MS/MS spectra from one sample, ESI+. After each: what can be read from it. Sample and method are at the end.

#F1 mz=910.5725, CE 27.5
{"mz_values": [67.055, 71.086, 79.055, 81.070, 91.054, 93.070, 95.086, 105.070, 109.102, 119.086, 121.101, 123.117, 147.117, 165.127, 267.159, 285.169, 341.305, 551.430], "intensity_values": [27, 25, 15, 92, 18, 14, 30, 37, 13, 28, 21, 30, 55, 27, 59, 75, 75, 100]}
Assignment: Ion C45H84NO17+, likely [M+NH4]+ of C45H80O17; structure open. Estimated probability 0.76.
Annotated peaks: m/z 551.430 C33H59O6+; m/z 341.305 C21H41O3+; m/z 267.159 C15H23O4+; m/z 165.127 C11H17O+; m/z 147.117 C11H15+; m/z 123.117 C9H15+; m/z 121.101 C9H13+; m/z 119.086 C9H11+; m/z 109.102 C8H13+; m/z 105.070 C8H9+; m/z 95.086 C7H11+; m/z 93.070 C7H9+; m/z 91.054 C7H7+; m/z 81.070 C6H9+; m/z 79.055 C6H7+; m/z 71.086 C5H11+; m/z 67.055 C5H7+

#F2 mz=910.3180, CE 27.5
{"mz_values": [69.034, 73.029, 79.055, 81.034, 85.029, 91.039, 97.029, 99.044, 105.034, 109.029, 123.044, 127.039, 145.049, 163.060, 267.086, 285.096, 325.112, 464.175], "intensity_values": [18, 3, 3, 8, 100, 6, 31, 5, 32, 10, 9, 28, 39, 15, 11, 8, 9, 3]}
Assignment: Ion C38H56NO24+, likely [M+NH4]+ of C38H52O24; structure open. Estimated probability 0.79.
Annotated peaks: m/z 325.112 C12H21O10+; m/z 285.096 C13H17O7+; m/z 267.086 C13H15O6+; m/z 163.060 C6H11O5+; m/z 145.049 C6H9O4+; m/z 127.039 C6H7O3+; m/z 123.044 C7H7O2+; m/z 109.029 C6H5O2+; m/z 105.034 C7H5O+; m/z 99.044 C5H7O2+; m/z 97.029 C5H5O2+; m/z 91.039 C3H7O3+; m/z 85.029 C4H5O2+; m/z 81.034 C5H5O+; m/z 69.034 C4H5O+

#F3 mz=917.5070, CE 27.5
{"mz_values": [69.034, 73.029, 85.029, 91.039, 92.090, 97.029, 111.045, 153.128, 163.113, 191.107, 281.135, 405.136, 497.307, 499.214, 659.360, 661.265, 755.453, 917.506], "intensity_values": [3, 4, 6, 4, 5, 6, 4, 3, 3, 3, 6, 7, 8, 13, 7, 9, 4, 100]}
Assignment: Fragments with one fitting formula: 163.113 C11H15O+, 153.128 C10H17O+, 111.045 C6H7O2+, 97.029 C5H5O2+, 91.039 C3H7O3+, 85.029 C4H5O2+, 73.029 C3H5O2+.

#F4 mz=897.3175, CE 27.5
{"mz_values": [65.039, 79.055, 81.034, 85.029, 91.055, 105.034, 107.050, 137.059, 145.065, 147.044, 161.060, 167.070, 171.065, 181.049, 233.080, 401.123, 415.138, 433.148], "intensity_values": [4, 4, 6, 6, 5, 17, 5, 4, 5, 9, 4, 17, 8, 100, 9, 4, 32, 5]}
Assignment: Fragments with one fitting formula: 107.050 C7H7O+, 91.055 C7H7+, 85.029 C4H5O2+, 81.034 C5H5O+.

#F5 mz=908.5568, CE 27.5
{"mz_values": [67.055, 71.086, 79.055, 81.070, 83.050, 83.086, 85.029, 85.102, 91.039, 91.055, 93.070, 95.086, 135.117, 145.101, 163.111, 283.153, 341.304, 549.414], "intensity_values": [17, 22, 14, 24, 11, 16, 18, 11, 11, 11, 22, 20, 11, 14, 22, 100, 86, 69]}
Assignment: Ion C45H82NO17+, likely [M+NH4]+ of C45H78O17; structure open. Estimated probability 0.77.
Annotated peaks: m/z 549.414 C33H57O6+; m/z 341.304 C21H41O3+; m/z 283.153 C15H23O5+; m/z 163.111 C11H15O+; m/z 145.101 C11H13+; m/z 135.117 C10H15+; m/z 95.086 C7H11+; m/z 93.070 C7H9+; m/z 91.055 C7H7+; m/z 91.039 C3H7O3+; m/z 85.102 C6H13+; m/z 85.029 C4H5O2+; m/z 83.086 C6H11+; m/z 83.050 C5H7O+; m/z 81.070 C6H9+; m/z 79.055 C6H7+; m/z 71.086 C5H11+; m/z 67.055 C5H7+

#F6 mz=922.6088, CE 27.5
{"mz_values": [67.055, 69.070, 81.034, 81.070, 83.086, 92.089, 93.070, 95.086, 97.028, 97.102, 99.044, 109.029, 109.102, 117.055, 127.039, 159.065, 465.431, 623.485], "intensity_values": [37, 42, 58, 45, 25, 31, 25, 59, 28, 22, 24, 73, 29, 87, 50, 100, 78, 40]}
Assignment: Fragments with one fitting formula: 127.039 C6H7O3+, 117.055 C5H9O3+, 109.102 C8H13+, 109.029 C6H5O2+, 99.044 C5H7O2+, 97.102 C7H13+, 97.028 C5H5O2+, 95.086 C7H11+, 93.070 C7H9+, 83.086 C6H11+, 81.070 C6H9+, 81.034 C5H5O+, 69.070 C5H9+, 67.055 C5H7+.

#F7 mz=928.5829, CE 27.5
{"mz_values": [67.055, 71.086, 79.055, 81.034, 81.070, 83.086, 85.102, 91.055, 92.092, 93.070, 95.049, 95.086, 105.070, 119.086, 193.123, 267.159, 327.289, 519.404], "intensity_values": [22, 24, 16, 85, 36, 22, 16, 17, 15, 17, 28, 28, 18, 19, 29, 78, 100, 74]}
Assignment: Fragments with one fitting formula: 119.086 C9H11+, 105.070 C8H9+, 95.086 C7H11+, 95.049 C6H7O+, 93.070 C7H9+, 91.055 C7H7+, 85.102 C6H13+, 83.086 C6H11+, 81.070 C6H9+, 81.034 C5H5O+, 79.055 C6H7+, 71.086 C5H11+, 67.055 C5H7+. Often a marker: 91.055 (benzyl or tropylium); isomers are possible.

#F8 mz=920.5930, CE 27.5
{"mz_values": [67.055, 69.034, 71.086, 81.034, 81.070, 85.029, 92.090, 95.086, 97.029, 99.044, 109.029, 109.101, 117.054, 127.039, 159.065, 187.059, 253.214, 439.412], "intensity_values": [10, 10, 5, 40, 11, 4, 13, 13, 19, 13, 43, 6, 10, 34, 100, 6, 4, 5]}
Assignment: Fragments with one fitting formula: 127.039 C6H7O3+, 117.054 C5H9O3+, 109.101 C8H13+, 109.029 C6H5O2+, 99.044 C5H7O2+, 97.029 C5H5O2+, 95.086 C7H11+, 81.070 C6H9+, 81.034 C5H5O+, 69.034 C4H5O+, 67.055 C5H7+.

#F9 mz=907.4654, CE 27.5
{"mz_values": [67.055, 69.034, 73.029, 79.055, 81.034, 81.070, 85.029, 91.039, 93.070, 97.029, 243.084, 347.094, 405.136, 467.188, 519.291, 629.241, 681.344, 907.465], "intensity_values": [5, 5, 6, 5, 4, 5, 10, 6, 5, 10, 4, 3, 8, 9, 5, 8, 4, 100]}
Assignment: Ion C45H72NaO17+, likely [M+Na]+ of C45H72O17; structure open. Estimated probability 0.85.
Annotated peaks: m/z 907.465 C45H72NaO17+ (precursor); m/z 629.241 C27H42NaO15+; m/z 467.188 C21H32NaO10+; m/z 405.136 C15H26NaO11+; m/z 243.084 C9H16NaO6+; m/z 97.029 C5H5O2+; m/z 93.070 C7H9+; m/z 91.039 C3H7O3+; m/z 85.029 C4H5O2+; m/z 81.070 C6H9+; m/z 81.034 C5H5O+; m/z 79.055 C6H7+; m/z 73.029 C3H5O2+; m/z 69.034 C4H5O+; m/z 67.055 C5H7+

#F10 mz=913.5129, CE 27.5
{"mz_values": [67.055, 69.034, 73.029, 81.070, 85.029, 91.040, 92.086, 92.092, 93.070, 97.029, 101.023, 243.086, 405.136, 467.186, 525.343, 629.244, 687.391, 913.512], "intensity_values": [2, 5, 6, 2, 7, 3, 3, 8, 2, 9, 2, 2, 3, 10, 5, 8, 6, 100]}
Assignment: Fragments with one fitting formula: 101.023 C4H5O3+, 97.029 C5H5O2+, 93.070 C7H9+, 91.040 C3H7O3+, 85.029 C4H5O2+, 81.070 C6H9+, 73.029 C3H5O2+, 69.034 C4H5O+.

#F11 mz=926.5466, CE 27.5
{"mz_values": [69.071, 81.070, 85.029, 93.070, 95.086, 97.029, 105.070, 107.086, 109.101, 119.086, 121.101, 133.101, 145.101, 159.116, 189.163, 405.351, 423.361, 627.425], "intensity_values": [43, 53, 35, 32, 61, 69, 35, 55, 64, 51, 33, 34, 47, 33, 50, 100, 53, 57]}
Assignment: Best ion formula, uncertain: C48H80NO16+. Estimated probability 0.89.
Annotated peaks: m/z 627.425 C38H59O7+; m/z 405.351 C30H45+; m/z 189.163 C14H21+; m/z 159.116 C12H15+; m/z 145.101 C11H13+; m/z 133.101 C10H13+; m/z 121.101 C9H13+; m/z 119.086 C9H11+; m/z 109.101 C8H13+; m/z 107.086 C8H11+; m/z 105.070 C8H9+; m/z 97.029 C5H5O2+; m/z 95.086 C7H11+; m/z 93.070 C7H9+; m/z 85.029 C4H5O2+; m/z 81.070 C6H9+; m/z 69.071 C5H9+

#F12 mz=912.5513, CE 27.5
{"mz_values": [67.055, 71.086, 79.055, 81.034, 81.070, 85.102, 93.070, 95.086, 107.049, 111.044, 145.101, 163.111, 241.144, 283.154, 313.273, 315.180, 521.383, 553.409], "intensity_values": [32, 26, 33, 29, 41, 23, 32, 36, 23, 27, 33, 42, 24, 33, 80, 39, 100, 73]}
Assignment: Ion C44H82NO18+, likely [M+NH4]+ of C44H78O18; structure open. Estimated probability 0.81.
Annotated peaks: m/z 553.409 C32H57O7+; m/z 521.383 C31H53O6+; m/z 315.180 C16H27O6+; m/z 313.273 C19H37O3+; m/z 283.154 C15H23O5+; m/z 241.144 C13H21O4+; m/z 163.111 C11H15O+; m/z 145.101 C11H13+; m/z 111.044 C6H7O2+; m/z 107.049 C7H7O+; m/z 95.086 C7H11+; m/z 93.070 C7H9+; m/z 85.102 C6H13+; m/z 81.070 C6H9+; m/z 81.034 C5H5O+; m/z 79.055 C6H7+; m/z 71.086 C5H11+; m/z 67.055 C5H7+

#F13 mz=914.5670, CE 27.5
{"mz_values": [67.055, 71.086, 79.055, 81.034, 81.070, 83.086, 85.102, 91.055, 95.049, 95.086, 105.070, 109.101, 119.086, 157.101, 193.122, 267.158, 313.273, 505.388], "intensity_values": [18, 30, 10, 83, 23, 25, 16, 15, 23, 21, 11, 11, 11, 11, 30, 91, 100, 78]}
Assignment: Fragments with one fitting formula: 157.101 C12H13+, 119.086 C9H11+, 109.101 C8H13+, 105.070 C8H9+, 95.086 C7H11+, 95.049 C6H7O+, 91.055 C7H7+, 85.102 C6H13+, 83.086 C6H11+, 81.070 C6H9+, 81.034 C5H5O+, 79.055 C6H7+, 71.086 C5H11+, 67.055 C5H7+. Often a marker: 91.055 (benzyl or tropylium); isomers are possible.

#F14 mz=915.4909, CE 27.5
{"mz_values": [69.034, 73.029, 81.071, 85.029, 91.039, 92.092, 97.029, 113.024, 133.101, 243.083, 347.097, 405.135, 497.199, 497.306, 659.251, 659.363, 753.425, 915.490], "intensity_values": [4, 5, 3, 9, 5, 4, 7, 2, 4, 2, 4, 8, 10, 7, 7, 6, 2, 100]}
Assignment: Fragments with one fitting formula: 133.101 C10H13+, 113.024 C5H5O3+, 97.029 C5H5O2+, 91.039 C3H7O3+, 85.029 C4H5O2+, 81.071 C6H9+, 73.029 C3H5O2+, 69.034 C4H5O+.

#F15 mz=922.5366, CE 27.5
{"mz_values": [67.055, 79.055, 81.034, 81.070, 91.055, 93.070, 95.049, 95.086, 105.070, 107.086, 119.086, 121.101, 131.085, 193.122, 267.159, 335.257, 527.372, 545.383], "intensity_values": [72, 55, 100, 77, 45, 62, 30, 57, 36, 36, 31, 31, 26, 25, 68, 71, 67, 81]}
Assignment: Fragments with one fitting formula: 131.085 C10H11+, 121.101 C9H13+, 119.086 C9H11+, 107.086 C8H11+, 105.070 C8H9+, 95.086 C7H11+, 95.049 C6H7O+, 93.070 C7H9+, 91.055 C7H7+, 81.070 C6H9+, 81.034 C5H5O+, 79.055 C6H7+, 67.055 C5H7+. Often a marker: 91.055 (benzyl or tropylium); isomers are possible.

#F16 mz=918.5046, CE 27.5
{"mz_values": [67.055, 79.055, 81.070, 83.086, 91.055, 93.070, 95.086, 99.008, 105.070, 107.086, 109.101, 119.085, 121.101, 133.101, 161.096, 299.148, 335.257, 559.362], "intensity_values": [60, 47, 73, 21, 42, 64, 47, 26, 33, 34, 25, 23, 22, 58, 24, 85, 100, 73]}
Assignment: Ion C45H76NO18+, likely [M+NH4]+ of C45H72O18; structure open. Estimated probability 0.90.
Annotated peaks: m/z 559.362 C33H51O7+; m/z 299.148 C15H23O6+; m/z 161.096 C11H13O+; m/z 133.101 C10H13+; m/z 121.101 C9H13+; m/z 119.085 C9H11+; m/z 109.101 C8H13+; m/z 107.086 C8H11+; m/z 105.070 C8H9+; m/z 99.008 C4H3O3+; m/z 95.086 C7H11+; m/z 93.070 C7H9+; m/z 91.055 C7H7+; m/z 83.086 C6H11+; m/z 81.070 C6H9+; m/z 79.055 C6H7+; m/z 67.055 C5H7+

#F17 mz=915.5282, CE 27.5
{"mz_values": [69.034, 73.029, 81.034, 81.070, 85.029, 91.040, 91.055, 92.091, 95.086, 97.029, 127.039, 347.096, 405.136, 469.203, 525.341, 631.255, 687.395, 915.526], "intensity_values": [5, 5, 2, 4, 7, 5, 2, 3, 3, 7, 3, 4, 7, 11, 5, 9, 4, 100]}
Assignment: Fragments with one fitting formula: 127.039 C6H7O3+, 97.029 C5H5O2+, 95.086 C7H11+, 91.055 C7H7+, 91.040 C3H7O3+, 85.029 C4H5O2+, 81.070 C6H9+, 81.034 C5H5O+, 73.029 C3H5O2+. Often a marker: 91.055 (benzyl or tropylium); isomers are possible.

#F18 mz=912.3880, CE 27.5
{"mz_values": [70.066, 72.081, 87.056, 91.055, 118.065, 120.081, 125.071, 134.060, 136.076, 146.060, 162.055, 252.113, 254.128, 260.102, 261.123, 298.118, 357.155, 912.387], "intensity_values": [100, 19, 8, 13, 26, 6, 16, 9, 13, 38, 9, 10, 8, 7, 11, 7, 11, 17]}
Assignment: Fragments with one fitting formula: 136.076 C8H10NO+, 125.071 C6H9N2O+, 120.081 C8H10N+, 118.065 C8H8N+, 91.055 C7H7+, 87.056 C3H7N2O+, 72.081 C4H10N+, 70.066 C4H8N+. Often a marker: 70.066 (proline immonium); isomers are possible.

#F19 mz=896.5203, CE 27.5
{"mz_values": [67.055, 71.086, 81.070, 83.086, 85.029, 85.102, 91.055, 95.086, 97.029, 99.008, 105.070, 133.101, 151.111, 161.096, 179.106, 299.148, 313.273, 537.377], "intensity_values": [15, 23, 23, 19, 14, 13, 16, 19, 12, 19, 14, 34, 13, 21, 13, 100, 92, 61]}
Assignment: Ion C43H78NO18+, likely [M+NH4]+ of C43H74O18; structure open. Estimated probability 0.90.
Annotated peaks: m/z 537.377 C31H53O7+; m/z 313.273 C19H37O3+; m/z 299.148 C15H23O6+; m/z 179.106 C11H15O2+; m/z 161.096 C11H13O+; m/z 151.111 C10H15O+; m/z 133.101 C10H13+; m/z 105.070 C8H9+; m/z 99.008 C4H3O3+; m/z 97.029 C5H5O2+; m/z 95.086 C7H11+; m/z 91.055 C7H7+; m/z 85.102 C6H13+; m/z 85.029 C4H5O2+; m/z 83.086 C6H11+; m/z 81.070 C6H9+; m/z 71.086 C5H11+; m/z 67.055 C5H7+

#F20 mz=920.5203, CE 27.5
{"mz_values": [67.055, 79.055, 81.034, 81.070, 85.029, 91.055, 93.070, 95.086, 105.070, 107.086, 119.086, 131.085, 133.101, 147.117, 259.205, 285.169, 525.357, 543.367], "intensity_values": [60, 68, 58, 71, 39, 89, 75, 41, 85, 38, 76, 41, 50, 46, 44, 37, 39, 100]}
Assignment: Ion C45H78NO18+, likely [M+NH4]+ of C45H74O18; structure open. Estimated probability 0.81.
Annotated peaks: m/z 543.367 C33H51O6+; m/z 259.205 C18H27O+; m/z 147.117 C11H15+; m/z 133.101 C10H13+; m/z 131.085 C10H11+; m/z 119.086 C9H11+; m/z 107.086 C8H11+; m/z 105.070 C8H9+; m/z 95.086 C7H11+; m/z 93.070 C7H9+; m/z 91.055 C7H7+; m/z 85.029 C4H5O2+; m/z 81.070 C6H9+; m/z 81.034 C5H5O+; m/z 79.055 C6H7+; m/z 67.055 C5H7+

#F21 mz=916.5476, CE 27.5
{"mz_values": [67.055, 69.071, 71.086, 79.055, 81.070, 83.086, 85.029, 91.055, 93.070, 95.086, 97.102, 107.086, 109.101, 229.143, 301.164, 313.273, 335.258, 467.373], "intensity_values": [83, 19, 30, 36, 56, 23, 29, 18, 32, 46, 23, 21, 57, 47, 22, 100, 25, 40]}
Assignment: Fragments with one fitting formula: 109.101 C8H13+, 107.086 C8H11+, 97.102 C7H13+, 95.086 C7H11+, 93.070 C7H9+, 91.055 C7H7+, 85.029 C4H5O2+, 83.086 C6H11+, 81.070 C6H9+, 79.055 C6H7+, 71.086 C5H11+, 69.071 C5H9+, 67.055 C5H7+. Often a marker: 91.055 (benzyl or tropylium); isomers are possible.

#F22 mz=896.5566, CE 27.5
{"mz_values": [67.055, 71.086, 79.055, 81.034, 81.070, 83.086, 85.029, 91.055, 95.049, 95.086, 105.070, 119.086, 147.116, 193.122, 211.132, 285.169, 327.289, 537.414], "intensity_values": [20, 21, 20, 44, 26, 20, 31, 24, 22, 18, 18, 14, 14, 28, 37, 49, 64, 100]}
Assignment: Best ion formula, uncertain: C44H82NO17+.
Annotated peaks: m/z 537.414 C32H57O6+; m/z 327.289 C20H39O3+; m/z 285.169 C15H25O5+; m/z 211.132 C12H19O3+; m/z 193.122 C12H17O2+; m/z 147.116 C11H15+; m/z 119.086 C9H11+; m/z 105.070 C8H9+; m/z 95.086 C7H11+; m/z 95.049 C6H7O+; m/z 91.055 C7H7+; m/z 85.029 C4H5O2+; m/z 83.086 C6H11+; m/z 81.070 C6H9+; m/z 81.034 C5H5O+; m/z 79.055 C6H7+; m/z 71.086 C5H11+; m/z 67.055 C5H7+

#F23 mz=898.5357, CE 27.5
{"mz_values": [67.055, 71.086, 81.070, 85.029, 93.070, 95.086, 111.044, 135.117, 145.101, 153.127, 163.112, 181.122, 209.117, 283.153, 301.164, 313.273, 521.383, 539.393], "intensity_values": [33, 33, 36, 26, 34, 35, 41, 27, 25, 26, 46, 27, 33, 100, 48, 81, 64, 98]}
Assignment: Best ion formula, uncertain: C43H80NO18+.
Annotated peaks: m/z 539.393 C31H55O7+; m/z 521.383 C31H53O6+; m/z 313.273 C19H37O3+; m/z 301.164 C15H25O6+; m/z 283.153 C15H23O5+; m/z 209.117 C12H17O3+; m/z 181.122 C11H17O2+; m/z 163.112 C11H15O+; m/z 153.127 C10H17O+; m/z 145.101 C11H13+; m/z 135.117 C10H15+; m/z 111.044 C6H7O2+; m/z 95.086 C7H11+; m/z 93.070 C7H9+; m/z 85.029 C4H5O2+; m/z 81.070 C6H9+; m/z 71.086 C5H11+; m/z 67.055 C5H7+

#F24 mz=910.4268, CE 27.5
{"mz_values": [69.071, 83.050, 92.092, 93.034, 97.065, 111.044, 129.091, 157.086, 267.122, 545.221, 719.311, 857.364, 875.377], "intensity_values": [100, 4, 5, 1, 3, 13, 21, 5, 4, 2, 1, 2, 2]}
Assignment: Fragments with one fitting formula: 157.086 C8H13O3+, 129.091 C7H13O2+, 111.044 C6H7O2+, 69.071 C5H9+.

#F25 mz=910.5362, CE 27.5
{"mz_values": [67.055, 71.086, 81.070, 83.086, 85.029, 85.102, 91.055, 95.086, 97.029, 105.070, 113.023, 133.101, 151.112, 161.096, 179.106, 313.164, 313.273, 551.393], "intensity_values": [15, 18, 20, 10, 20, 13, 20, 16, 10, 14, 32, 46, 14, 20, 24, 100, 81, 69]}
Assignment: Ion C44H80NO18+, likely [M+NH4]+ of C44H76O18; structure open. Estimated probability 0.78.
Annotated peaks: m/z 551.393 C32H55O7+; m/z 313.273 C19H37O3+; m/z 313.164 C16H25O6+; m/z 179.106 C11H15O2+; m/z 161.096 C11H13O+; m/z 151.112 C10H15O+; m/z 133.101 C10H13+; m/z 113.023 C5H5O3+; m/z 105.070 C8H9+; m/z 97.029 C5H5O2+; m/z 95.086 C7H11+; m/z 91.055 C7H7+; m/z 85.102 C6H13+; m/z 85.029 C4H5O2+; m/z 83.086 C6H11+; m/z 81.070 C6H9+; m/z 71.086 C5H11+; m/z 67.055 C5H7+

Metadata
Species named by the depositors: Prunus persica
MS platform: Q Exactive
Data set: Reference metabolome of Prunus persica, several tissues, redundant spectra removed
